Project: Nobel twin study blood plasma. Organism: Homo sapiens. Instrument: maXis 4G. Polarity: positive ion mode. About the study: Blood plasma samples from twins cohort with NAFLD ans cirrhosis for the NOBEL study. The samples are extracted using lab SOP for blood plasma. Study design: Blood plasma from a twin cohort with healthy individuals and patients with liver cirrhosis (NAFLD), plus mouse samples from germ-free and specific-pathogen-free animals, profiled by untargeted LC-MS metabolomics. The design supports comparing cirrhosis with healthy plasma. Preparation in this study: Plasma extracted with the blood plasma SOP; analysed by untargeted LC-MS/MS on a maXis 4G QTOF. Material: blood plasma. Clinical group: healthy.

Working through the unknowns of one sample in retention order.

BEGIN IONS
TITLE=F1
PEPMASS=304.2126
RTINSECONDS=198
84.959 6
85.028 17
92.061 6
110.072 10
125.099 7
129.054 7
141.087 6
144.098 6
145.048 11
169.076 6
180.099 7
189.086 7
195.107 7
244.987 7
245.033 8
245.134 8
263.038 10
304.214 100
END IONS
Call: Fragments with one fitting formula: 85.028 C4H5O2+.

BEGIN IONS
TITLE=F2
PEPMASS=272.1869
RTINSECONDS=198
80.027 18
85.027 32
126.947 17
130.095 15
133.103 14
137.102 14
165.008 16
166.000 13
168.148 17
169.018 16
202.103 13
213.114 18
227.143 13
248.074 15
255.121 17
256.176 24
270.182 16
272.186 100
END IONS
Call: Ion formula probably C14H26NO4+. A better scan would help confirm this. Much of the strong signal is not assigned to this ion.

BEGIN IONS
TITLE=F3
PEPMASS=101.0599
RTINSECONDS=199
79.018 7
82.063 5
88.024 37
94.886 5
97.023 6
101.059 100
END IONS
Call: Ion formula probably C5H9O2+. A better scan would help confirm this.

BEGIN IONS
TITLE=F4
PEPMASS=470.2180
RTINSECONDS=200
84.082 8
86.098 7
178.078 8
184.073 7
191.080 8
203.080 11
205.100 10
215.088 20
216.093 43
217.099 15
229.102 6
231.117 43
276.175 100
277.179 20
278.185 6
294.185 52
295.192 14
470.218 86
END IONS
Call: Likely formula C26H31NO7 ([M+H]+, ion C26H32NO7+). (p = 0.89).
Annotated peaks: 470.218 C26H32NO7+ precursor | 295.192 C20H25NO+• | 294.185 C20H24NO+ | 276.175 C20H22N+ | 231.117 C18H15+ | 229.102 C18H13+ | 216.093 C17H12+• | 84.082 C5H10N+
Possible structures for C26H31NO7 [M+H]+ (probability): CN(C)CCC=C1c2ccccc2CC(OC2OC(C(=O)O)C(O)C(O)C2O)c2ccccc21 (in silico) (18%) | C[N+](C)(CCC=C1c2ccccc2CC(O)c2ccccc21)C1OC(C(=O)[O-])C(O)C(O)C1O (9%) | not listed (73%)

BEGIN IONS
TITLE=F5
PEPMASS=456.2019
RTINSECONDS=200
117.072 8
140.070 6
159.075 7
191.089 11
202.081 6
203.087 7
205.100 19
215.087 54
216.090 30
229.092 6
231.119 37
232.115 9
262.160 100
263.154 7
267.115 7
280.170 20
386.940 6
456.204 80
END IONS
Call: Likely formula C25H29NO7 ([M+H]+, ion C25H30NO7+).

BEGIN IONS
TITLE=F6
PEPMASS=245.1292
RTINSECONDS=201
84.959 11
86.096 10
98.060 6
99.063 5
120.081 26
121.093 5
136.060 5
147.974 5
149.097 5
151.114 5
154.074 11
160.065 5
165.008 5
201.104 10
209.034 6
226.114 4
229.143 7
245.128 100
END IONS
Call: Ion formula probably C14H17N2O2+.

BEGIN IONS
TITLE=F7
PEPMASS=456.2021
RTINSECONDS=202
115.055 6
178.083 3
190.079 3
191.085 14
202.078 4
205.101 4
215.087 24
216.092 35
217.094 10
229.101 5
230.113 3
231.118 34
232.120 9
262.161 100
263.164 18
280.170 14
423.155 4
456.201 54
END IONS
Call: Composition C25H30NO7+; not identified further. A better scan would help confirm this.

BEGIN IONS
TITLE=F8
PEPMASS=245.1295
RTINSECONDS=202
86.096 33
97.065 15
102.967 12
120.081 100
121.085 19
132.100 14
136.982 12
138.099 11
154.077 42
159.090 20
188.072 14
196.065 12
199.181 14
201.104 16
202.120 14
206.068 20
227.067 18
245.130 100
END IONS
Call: Ion formula probably C14H17N2O2+. A better scan would help confirm this.
